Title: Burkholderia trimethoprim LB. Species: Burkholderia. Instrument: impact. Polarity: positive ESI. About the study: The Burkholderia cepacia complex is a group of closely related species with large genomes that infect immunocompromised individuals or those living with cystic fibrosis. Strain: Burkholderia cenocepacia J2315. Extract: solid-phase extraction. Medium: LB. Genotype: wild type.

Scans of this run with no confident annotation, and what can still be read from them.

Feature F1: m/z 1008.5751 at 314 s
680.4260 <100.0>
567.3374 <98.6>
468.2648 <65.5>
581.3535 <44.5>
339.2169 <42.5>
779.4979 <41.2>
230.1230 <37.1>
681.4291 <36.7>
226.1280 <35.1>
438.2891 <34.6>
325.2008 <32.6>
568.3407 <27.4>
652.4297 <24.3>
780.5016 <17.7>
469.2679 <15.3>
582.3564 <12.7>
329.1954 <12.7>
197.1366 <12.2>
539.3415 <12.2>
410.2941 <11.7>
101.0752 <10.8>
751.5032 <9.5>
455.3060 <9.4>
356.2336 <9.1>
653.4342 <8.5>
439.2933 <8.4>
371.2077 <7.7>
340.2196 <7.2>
Tentatively CCC(C)C(NC(=O)C(CCC(=O)O)NC(=O)C(CC(C)C)NC(=O)C(CCC(N)=O)NC(=O)C1CCCN1C(=O)C(N)C(C)C)C(=O)NC(C(=O)N1CCCC1C(=O)NC(CC(N)=O)C(=O)O)C(C)C or a related isomer (C46H77N11O14, [M+H]+). This scan alone may not settle the call.
Chance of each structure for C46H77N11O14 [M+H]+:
CCC(C)C(NC(=O)C(CCC(=O)O)NC(=O)C(CC(C)C)NC(=O)C(CCC(N)=O)NC(=O)C1CCCN1C(=O)C(N)C(C)C)C(=O)NC(C(=O)N1CCCC1C(=O)NC(CC(N)=O)C(=O)O)C(C)C, p=19%
not listed, p=81%
Peak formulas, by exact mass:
226.1280 = C8H20NO6+
356.2336 = C21H30N3O2+
438.2891 = C30H36N3+

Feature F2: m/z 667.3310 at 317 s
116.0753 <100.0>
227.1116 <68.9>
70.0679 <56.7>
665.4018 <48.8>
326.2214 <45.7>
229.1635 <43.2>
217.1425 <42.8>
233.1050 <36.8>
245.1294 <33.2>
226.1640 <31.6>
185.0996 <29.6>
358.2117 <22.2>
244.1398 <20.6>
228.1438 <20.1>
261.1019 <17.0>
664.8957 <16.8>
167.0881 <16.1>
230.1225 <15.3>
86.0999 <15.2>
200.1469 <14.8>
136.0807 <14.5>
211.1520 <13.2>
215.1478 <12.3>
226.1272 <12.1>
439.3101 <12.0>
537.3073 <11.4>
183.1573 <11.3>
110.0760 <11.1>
Tentative composition C30H47N6O11+. The call may need more than this one scan.

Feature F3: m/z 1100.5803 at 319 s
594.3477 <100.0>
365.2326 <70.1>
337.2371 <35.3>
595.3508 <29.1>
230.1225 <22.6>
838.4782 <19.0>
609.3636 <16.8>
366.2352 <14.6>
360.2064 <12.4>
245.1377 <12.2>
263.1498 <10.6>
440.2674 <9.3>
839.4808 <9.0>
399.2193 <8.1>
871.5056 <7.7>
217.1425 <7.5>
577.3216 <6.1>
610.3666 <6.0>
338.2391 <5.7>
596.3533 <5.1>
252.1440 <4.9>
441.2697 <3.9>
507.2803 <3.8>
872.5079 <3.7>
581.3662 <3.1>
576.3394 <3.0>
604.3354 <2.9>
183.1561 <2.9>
Likely formula C55H77N11O13 ([M+H]+, ion C55H78N11O13+). Likely class: Carboxylic acids and derivatives. This scan alone may not settle the call.
Chance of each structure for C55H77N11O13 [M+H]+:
CCC(C)C(NC(=O)C1CCCN1C(=O)CNC(=O)C1CCCN1C(=O)C(Cc1ccccc1)NC(=O)C1CCCN1C(=O)C(Cc1ccc(O)cc1)NC(=O)C(N)C(C)C)C(=O)N1CCCC1C(=O)NC(CC(N)=O)C(=O)O, p=47%
not listed, p=53%
Peak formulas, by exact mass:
217.1425 = C11H21O4+
245.1377 = C12H21O5+
252.1440 = C10H22NO6+
263.1498 = C13H19N4O2+
360.2064 = C23H26N3O+

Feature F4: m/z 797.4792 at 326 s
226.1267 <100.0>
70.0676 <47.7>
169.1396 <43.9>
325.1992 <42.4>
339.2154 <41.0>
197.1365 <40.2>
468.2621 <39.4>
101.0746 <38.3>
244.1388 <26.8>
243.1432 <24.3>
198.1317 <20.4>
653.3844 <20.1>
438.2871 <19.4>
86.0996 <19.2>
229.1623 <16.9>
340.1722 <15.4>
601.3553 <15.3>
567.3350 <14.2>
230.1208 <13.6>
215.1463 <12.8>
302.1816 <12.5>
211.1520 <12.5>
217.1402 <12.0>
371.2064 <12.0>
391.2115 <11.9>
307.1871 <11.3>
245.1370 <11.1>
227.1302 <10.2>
Likely formula C37H64N8O11 ([M+H]+, ion C37H65N8O11+). This scan alone may not settle the call.
Peak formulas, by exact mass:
217.1402 = C7H17N6O2+
243.1432 = C8H17N7O2+•
302.1816 = C12H24N5O4+
339.2154 = C19H31O5+
438.2871 = C25H36N5O2+
468.2621 = C27H36N2O5+•
567.3350 = C23H47N6O10+
601.3553 = C27H49N6O9+ loss of C10H16N2O2

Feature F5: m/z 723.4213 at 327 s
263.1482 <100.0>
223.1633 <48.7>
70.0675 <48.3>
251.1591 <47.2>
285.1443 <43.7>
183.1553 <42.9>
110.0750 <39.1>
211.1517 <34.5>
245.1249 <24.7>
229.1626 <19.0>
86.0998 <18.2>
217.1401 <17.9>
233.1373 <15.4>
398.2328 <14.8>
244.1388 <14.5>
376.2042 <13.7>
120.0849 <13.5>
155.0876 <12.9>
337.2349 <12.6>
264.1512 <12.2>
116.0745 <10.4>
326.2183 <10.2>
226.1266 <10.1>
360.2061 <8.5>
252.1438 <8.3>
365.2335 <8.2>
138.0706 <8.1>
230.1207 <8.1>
Likely formula C37H54N8O7 ([M+H]+, ion C37H55N8O7+). This scan alone may not settle the call.
Peak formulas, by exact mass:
217.1401 = C7H17N6O2+
233.1373 = C11H21O5+
251.1591 = C10H23N2O5+
252.1438 = C10H22NO6+
263.1482 = C12H23O6+
285.1443 = C13H21N2O5+
337.2349 = C16H29N6O2+
360.2061 = C23H26N3O+
365.2335 = C22H29N4O+
376.2042 = C25H28O3+•

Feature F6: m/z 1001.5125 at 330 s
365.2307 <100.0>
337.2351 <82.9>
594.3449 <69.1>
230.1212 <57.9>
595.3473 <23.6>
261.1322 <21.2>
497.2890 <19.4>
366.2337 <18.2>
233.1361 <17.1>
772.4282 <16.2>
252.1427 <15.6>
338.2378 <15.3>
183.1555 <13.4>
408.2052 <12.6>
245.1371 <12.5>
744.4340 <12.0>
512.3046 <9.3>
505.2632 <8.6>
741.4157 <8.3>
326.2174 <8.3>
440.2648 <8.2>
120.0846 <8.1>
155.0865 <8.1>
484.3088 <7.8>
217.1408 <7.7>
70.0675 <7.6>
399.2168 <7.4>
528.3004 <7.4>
Likely formula C50H68N10O12 ([M+H]+, ion C50H69N10O12+). Likely class: Carboxylic acids and derivatives. This scan alone may not settle the call.
Chance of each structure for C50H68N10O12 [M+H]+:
CCC(C)C(NC(=O)C1CCCN1C(=O)CNC(=O)C1CCCN1C(=O)C(Cc1ccccc1)NC(=O)C1CCCN1C(=O)C(N)Cc1ccc(O)cc1)C(=O)N1CCCC1C(=O)NC(CC(N)=O)C(=O)O, p=31%
not listed, p=69%
Peak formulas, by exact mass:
217.1408 = C7H17N6O2+
233.1361 = C7H17N6O3+
337.2351 = C16H29N6O2+
484.3088 = C18H42N7O8+

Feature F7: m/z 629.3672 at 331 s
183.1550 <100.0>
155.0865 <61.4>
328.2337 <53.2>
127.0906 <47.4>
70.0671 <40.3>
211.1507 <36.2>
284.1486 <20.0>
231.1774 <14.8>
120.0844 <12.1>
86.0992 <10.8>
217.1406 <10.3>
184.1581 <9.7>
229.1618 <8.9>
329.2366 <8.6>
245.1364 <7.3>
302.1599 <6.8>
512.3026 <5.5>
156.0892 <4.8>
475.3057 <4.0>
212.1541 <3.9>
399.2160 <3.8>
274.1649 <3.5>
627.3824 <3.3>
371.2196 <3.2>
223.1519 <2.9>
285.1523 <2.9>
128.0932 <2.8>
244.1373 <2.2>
The ion is C32H49N6O7+. This scan alone may not settle the call.

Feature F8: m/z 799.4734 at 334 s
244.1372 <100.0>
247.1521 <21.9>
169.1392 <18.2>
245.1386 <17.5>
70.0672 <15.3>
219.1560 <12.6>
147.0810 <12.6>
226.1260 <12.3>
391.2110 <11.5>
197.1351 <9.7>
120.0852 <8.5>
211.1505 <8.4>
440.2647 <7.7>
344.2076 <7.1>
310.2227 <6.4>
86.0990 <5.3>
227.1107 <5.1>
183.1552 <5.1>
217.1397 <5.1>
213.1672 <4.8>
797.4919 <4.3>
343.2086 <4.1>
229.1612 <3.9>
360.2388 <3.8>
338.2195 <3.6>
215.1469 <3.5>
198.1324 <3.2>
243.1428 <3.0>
Likely formula C40H62N8O9 ([M+H]+, ion C40H63N8O9+). This scan alone may not settle the call.
Peak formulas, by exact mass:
147.0810 = C10H11O+
217.1397 = C7H17N6O2+
219.1560 = C7H19N6O2+

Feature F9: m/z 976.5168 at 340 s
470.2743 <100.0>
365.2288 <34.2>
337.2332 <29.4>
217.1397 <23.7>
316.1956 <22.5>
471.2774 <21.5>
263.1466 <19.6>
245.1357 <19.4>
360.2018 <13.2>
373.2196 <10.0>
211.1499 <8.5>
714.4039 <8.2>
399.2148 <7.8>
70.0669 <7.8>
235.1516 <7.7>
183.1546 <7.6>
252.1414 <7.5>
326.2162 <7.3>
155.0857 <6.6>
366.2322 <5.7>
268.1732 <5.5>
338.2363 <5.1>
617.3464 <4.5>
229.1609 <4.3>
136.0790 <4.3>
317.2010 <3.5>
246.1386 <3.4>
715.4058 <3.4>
Likely formula C49H69N9O12 ([M+H]+, ion C49H70N9O12+). This scan alone may not settle the call.
Peak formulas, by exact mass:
155.0857 = C12H11+
217.1397 = C7H17N6O2+
235.1516 = C7H19N6O3+
245.1357 = C8H17N6O3+
263.1466 = C8H19N6O4+
268.1732 = C7H22N7O4+
316.1956 = C11H24N8O3+•
326.2162 = C14H32NO7+
373.2196 = C15H29N6O5+

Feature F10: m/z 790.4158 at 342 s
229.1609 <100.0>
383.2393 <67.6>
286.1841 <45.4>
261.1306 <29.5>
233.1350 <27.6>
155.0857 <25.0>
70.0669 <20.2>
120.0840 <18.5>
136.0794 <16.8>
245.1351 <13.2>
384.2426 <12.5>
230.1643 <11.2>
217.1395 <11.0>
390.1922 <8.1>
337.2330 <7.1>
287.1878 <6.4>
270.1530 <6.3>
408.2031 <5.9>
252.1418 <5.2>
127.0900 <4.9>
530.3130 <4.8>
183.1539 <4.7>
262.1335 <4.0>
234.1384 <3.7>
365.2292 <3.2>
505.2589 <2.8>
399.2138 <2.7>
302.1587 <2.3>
The ion is C41H56N7O9+. This scan alone may not settle the call.
Peak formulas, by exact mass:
155.0857 = C12H11+
233.1350 = C7H17N6O3+
245.1351 = C8H17N6O3+
261.1306 = C8H17N6O4+
286.1841 = C7H24N7O5+
337.2330 = C15H33N2O6+
408.2031 = C22H26N5O3+

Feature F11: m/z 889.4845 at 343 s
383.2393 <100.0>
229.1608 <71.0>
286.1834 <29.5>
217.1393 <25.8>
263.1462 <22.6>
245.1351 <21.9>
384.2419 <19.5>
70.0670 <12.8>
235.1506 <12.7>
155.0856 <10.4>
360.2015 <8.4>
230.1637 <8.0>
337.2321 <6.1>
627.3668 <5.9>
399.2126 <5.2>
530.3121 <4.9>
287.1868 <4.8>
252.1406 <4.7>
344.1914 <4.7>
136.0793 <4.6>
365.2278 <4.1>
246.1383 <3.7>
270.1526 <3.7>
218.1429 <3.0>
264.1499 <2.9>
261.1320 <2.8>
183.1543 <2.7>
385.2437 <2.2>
Likely formula C46H64N8O10 ([M+H]+, ion C46H65N8O10+). Likely class: Carboxylic acids and derivatives. This scan alone may not settle the call.
Chance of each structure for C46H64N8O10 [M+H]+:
CCC(C)C(NC(=O)C1CCCN1C(=O)CNC(=O)C1CCCN1C(=O)C(Cc1ccccc1)NC(=O)C1CCCN1C(=O)C(Cc1ccc(O)cc1)NC(=O)C(N)C(C)C)C(=O)O, p=31%
not listed, p=69%
Peak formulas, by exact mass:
155.0856 = C12H11+
235.1506 = C7H19N6O3+
245.1351 = C8H17N6O3+
263.1462 = C8H19N6O4+
286.1834 = C7H24N7O5+
337.2321 = C15H33N2O6+
365.2278 = C16H33N2O7+

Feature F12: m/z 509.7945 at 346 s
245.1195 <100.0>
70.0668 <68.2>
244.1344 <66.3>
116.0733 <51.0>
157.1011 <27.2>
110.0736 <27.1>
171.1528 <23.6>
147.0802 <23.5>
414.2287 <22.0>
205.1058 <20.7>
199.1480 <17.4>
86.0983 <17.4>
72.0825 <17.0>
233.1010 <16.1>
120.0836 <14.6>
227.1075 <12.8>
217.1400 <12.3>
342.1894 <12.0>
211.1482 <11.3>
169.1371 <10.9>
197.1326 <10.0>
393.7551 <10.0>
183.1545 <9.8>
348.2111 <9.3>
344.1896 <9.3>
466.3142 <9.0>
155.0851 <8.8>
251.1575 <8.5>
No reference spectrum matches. No confident formula. By mass alone: 157.1011 C12H13+, 155.0851 C12H11+.

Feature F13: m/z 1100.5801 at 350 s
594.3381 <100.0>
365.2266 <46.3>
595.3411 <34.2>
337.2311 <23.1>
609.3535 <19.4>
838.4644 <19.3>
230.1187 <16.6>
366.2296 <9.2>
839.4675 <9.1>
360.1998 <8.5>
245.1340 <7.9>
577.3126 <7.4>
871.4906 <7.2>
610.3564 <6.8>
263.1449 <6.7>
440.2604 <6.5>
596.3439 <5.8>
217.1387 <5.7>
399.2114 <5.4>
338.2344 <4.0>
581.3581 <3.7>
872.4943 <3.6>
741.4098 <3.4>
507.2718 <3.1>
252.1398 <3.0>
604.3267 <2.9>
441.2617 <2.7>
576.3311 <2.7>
Tentative composition C55H78N11O13+. This scan alone may not settle the call.

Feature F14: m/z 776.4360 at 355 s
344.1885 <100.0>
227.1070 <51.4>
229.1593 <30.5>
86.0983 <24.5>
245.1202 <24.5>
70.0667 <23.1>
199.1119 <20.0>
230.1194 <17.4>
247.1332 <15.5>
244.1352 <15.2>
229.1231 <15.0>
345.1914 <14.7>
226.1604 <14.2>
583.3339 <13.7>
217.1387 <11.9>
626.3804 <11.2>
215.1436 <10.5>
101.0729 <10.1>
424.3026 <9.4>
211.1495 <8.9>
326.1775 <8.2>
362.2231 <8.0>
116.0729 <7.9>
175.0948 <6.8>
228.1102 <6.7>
Likely formula C39H59N7O8 ([M+Na]+, ion C39H59N7NaO8+). This ion alone may not settle the call.
Peak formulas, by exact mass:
175.0948 = C7H12N4Na+
199.1119 = C14H15O+
215.1436 = C15H19O+
227.1070 = C15H15O2+
229.1231 = C15H17O2+
229.1593 = C16H21O+
247.1332 = C15H19O3+
326.1775 = C9H24N7O6+
344.1885 = C9H26N7O7+
362.2231 = C23H28N3O+
583.3339 = C31H48N2NaO7+ loss of C8H11N5O

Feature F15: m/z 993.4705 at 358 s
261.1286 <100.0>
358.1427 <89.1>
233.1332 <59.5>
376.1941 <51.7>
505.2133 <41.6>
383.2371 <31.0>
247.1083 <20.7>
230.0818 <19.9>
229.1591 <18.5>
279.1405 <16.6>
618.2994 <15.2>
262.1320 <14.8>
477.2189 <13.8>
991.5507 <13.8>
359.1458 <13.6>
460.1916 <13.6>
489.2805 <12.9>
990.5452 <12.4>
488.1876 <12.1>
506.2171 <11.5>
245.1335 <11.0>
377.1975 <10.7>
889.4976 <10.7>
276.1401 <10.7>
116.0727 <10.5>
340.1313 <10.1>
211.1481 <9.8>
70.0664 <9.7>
Tentative composition C47H65N10O14+.
Peak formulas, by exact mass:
211.1481 = C16H19+
229.1591 = C16H21O+
230.0818 = C13H12NO3+
233.1332 = C18H17+
247.1083 = C13H15N2O3+
279.1405 = C8H19N6O5+
376.1941 = C13H26N7O6+
